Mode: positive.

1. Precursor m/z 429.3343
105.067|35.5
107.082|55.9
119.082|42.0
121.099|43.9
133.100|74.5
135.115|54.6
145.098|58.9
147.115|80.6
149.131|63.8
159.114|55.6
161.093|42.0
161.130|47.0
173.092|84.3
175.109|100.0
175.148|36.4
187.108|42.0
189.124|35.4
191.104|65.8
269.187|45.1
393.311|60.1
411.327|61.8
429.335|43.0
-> The ion is C28H45O3+. A better scan would help confirm this. Some main peaks are unassigned, so the spectrum may be mixed. RT = 8.1 min

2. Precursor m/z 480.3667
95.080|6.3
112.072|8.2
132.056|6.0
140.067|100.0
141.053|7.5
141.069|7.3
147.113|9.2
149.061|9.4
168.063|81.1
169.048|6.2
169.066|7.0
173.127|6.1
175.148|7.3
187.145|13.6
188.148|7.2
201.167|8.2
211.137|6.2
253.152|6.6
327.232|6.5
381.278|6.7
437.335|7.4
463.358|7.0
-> Best ion formula, uncertain: C28H50NO5+. A better scan would help confirm this. Some main peaks are unassigned, so the spectrum may be mixed. RT = 8.1 min

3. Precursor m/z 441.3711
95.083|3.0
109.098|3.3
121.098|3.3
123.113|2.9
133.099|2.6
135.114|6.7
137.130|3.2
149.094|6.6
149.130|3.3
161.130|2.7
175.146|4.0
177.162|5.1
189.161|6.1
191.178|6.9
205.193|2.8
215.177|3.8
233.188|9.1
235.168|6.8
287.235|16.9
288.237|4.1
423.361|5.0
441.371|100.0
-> The ion is C30H49O2+. A better scan would help confirm this. RT = 8.2 min

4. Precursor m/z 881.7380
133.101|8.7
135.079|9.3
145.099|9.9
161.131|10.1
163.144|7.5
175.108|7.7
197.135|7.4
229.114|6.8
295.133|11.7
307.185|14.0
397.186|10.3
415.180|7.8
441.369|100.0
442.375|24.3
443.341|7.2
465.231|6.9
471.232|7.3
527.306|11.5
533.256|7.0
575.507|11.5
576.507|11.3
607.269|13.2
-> Best ion formula, uncertain: C60H97O4+. A better scan would help confirm this. RT = 8.2 min

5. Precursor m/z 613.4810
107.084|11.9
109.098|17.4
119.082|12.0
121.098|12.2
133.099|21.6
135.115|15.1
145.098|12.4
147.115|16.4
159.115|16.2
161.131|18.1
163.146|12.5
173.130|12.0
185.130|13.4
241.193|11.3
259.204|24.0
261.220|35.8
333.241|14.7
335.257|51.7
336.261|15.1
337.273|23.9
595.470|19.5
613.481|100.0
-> The ion is C39H65O5+. A better scan would help confirm this. RT = 8.3 min

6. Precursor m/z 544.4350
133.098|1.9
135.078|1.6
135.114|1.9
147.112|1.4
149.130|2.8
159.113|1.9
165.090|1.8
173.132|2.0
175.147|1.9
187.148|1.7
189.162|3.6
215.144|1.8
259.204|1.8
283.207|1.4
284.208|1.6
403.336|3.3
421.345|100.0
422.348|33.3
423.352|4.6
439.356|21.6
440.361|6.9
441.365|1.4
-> Ion C34H58NO4+, likely [M+NH4]+ of C34H54O4; structure open. Some main peaks are unassigned, so the spectrum may be mixed. RT = 8.3 min

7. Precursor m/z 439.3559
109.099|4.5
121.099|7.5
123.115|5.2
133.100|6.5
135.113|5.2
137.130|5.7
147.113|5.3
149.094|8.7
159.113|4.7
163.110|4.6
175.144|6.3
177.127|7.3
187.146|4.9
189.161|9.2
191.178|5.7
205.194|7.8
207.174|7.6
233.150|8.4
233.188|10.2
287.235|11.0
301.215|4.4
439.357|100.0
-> The ion is C30H47O2+. A better scan would help confirm this. RT = 8.3 min

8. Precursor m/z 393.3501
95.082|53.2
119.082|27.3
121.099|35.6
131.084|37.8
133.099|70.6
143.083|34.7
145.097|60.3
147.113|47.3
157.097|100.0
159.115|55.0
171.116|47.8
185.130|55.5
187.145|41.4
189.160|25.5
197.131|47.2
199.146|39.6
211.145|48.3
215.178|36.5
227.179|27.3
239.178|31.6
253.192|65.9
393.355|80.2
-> Small ions: 171.116 C13H15+, 157.097 C7H13N2O2+, 119.082 C4H11N2O2+. RT = 8.3 min

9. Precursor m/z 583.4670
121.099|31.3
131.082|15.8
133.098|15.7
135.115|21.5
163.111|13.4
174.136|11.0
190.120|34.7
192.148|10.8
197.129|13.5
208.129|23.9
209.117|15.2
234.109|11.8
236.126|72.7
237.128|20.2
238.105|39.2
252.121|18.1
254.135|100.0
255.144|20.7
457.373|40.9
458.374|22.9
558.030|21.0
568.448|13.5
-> Small ions: 131.082 C5H11N2O2+. RT = 8.4 min

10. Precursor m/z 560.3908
163.111|4.3 (C11H15O+)
190.120|9.3 (C10H17NNaO+)
208.131|6.9 (C10H19NNaO2+)
216.099|5.7 (C11H15NNaO2+)
218.115|5.5 (C11H17NNaO2+)
236.125|24.4 (C11H19NNaO3+)
237.128|4.6
252.119|4.0 (C11H19NNaO4+)
254.138|18.5 (C13H20NO4+)
255.142|3.9
276.115|4.2
305.169|8.7
336.137|3.9
388.245|25.4 (C21H35NNaO4+)
389.251|4.4
448.266|27.1 (C23H39NNaO6+)
449.270|5.7
500.371|34.3 (C29H51NNaO4+)
501.372|13.9
557.383|7.2
558.383|7.4
560.391|100.0 (precursor)
-> Ion C31H55NNaO6+, likely [M+Na]+ of C31H55NO6; structure open. (p = 0.83). RT = 8.4 min

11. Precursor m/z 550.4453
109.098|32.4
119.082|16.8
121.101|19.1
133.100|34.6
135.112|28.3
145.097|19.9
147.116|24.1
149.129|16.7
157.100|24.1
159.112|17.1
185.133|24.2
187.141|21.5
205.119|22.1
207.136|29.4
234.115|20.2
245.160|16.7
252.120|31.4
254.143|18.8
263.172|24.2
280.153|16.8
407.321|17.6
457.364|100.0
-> Best ion formula, uncertain: C33H60NO5+. RT = 8.4 min

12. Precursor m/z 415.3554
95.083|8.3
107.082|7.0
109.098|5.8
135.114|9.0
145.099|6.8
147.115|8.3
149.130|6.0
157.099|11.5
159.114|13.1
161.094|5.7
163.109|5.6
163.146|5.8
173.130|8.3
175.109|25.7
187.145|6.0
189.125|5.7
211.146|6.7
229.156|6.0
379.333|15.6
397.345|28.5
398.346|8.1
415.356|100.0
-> The ion is C28H47O2+. A better scan would help confirm this. RT = 8.4 min

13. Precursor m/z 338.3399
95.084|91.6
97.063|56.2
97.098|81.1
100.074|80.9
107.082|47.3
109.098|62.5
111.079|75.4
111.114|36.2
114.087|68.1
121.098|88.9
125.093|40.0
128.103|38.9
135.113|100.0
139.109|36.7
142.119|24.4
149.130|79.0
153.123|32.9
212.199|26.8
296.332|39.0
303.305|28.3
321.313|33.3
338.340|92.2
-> The ion is C22H44NO+. A better scan would help confirm this. Some main peaks are unassigned, so the spectrum may be mixed. RT = 8.4 min

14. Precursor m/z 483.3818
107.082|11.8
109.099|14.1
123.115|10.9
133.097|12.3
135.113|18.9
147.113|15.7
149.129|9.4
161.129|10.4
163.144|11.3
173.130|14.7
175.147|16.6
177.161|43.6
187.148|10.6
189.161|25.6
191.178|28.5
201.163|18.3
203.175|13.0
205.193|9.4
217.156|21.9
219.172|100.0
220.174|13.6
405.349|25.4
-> The ion is C32H51O3+. A better scan would help confirm this. Some main peaks are unassigned, so the spectrum may be mixed. RT = 8.4 min

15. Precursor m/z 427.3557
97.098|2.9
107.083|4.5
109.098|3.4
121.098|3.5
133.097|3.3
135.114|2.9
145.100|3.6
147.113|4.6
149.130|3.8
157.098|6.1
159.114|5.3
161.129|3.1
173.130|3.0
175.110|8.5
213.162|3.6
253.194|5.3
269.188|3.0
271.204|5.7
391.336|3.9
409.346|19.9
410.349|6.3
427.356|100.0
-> The ion is C29H47O2+. A better scan would help confirm this. RT = 8.5 min

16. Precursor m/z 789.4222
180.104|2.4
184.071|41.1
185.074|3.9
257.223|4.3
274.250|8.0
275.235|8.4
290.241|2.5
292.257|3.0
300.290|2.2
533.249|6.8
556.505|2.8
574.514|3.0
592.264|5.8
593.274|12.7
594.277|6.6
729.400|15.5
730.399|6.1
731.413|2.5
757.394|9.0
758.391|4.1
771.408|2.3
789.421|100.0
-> Precursor loses CH4O to 757.394, C2H4O2 to 729.400. RT = 8.5 min

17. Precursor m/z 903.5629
503.244|14.2
504.246|3.8
521.257|8.5 (C32H33N4O3+)
522.257|4.8 (C29H36N3O6+)
537.250|29.0 (C32H33N4O4+)
538.256|42.6
539.262|13.1
540.266|3.2
565.244|31.5 (C33H33N4O5+)
566.249|17.6 (C33H34N4O5+•)
581.275|15.2 (C34H37N4O5+)
582.278|5.0
606.253|4.6
607.255|19.6 (C35H35N4O6+)
608.260|8.0
624.257|10.0
625.266|100.0 (C35H37N4O7+)
626.269|38.4
627.270|9.4
885.555|17.8 (C55H73N4O6+)
886.556|9.4
903.564|58.5 (precursor)
-> Tentatively C=Cc1c(C)c2cc3nc(c4c5nc(cc6[nH]c(cc1[nH]2)c(C)c6CC)C(C)=C5C(=O)OC4(O)C(=O)OC)C(CCC(=O)OCC=C(C)CCCC(C)CCCC(C)CCCC(C)C)C3C or a related isomer (C55H74N4O7, [M+H]+). A better scan would help confirm this. (p = 0.56). RT = 8.5 min.
Ranked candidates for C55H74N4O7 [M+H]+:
C=Cc1c(C)c2cc3nc(c4c5nc(cc6[nH]c(cc1[nH]2)c(C)c6CC)C(C)=C5C(=O)OC4(O)C(=O)OC)C(CCC(=O)OCC=C(C)CCCC(C)CCCC(C)CCCC(C)C)C3C: 56%
other: 44%

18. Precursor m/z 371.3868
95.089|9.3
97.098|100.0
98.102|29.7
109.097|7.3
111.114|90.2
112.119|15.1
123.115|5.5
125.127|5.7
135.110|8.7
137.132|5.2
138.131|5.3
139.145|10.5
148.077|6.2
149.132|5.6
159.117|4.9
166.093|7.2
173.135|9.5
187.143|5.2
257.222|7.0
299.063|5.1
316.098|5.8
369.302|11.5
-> Small ions: 149.132 C11H17+, 137.132 C10H17+. RT = 8.6 min

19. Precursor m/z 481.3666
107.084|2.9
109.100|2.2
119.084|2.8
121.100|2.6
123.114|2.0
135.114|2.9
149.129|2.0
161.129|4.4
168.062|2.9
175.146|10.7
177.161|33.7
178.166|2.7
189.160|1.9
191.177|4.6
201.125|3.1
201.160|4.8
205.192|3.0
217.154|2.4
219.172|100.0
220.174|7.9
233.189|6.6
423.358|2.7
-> Best ion formula, uncertain: C32H49O3+. A better scan would help confirm this. Some main peaks are unassigned, so the spectrum may be mixed. RT = 8.6 min

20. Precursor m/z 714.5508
119.082|1.3
233.226|3.5
245.225|3.6
246.225|1.2
250.251|9.8
251.255|1.3
254.246|1.4
262.251|100.0 (C18H32N+)
263.254|19.6
264.261|1.9
272.255|5.0
280.263|11.4 (C18H34NO+)
281.264|1.4
504.479|2.5
516.476|11.9 (C34H62NO2+)
517.479|5.4
518.487|2.7
519.500|1.4
534.488|5.6 (C34H64NO3+)
535.492|2.2
575.507|2.6
696.537|2.1
-> Tentatively the lipid HexCer 34:2;O3 (C40H75NO9, [M+H]+). (p = 0.53). RT = 8.6 min

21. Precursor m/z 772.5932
184.071|14.8
257.225|7.6 (C19H29+)
263.235|11.0
264.267|14.8
275.235|18.3 (C19H31O+)
280.262|36.5 (C18H34NO+)
281.265|7.9
282.277|9.1
290.247|6.8 (C19H32NO+)
292.263|100.0 (C19H34NO+)
293.263|21.1
300.287|21.6
310.273|35.2 (C19H36NO2+)
364.318|6.2
376.317|9.0
392.352|15.7 (C25H46NO2+)
410.362|10.2 (C25H48NO3+)
562.523|7.8
574.517|20.6 (C37H68NO3+)
575.522|8.7
592.530|25.6 (C37H70NO4+)
593.531|10.4 (C41H69O2+)
-> Likely the lipid HexCer 37:2;O4 (C43H81NO10, [M+H]+). (p = 0.83). RT = 8.6 min

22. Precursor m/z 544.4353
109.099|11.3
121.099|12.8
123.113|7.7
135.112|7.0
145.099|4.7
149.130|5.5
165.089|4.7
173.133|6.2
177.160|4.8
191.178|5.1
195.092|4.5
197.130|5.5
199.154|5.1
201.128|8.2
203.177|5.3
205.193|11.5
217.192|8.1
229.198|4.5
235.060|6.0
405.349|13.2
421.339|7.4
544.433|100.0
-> Best ion formula, uncertain: C34H58NO4+. A better scan would help confirm this. RT = 8.7 min

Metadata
Species: Atta texana
Mass spectrometer: maXis
Study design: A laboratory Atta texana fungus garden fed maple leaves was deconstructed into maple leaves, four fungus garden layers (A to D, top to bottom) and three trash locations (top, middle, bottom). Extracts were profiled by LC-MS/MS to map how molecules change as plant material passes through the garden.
Run details: material: fungus garden; method: C18 reversed phase LC, maXis Q-TOF, ESI positive; setting: fungus garden layer A; extract: dichloromethane-methanol (2:1)
Title: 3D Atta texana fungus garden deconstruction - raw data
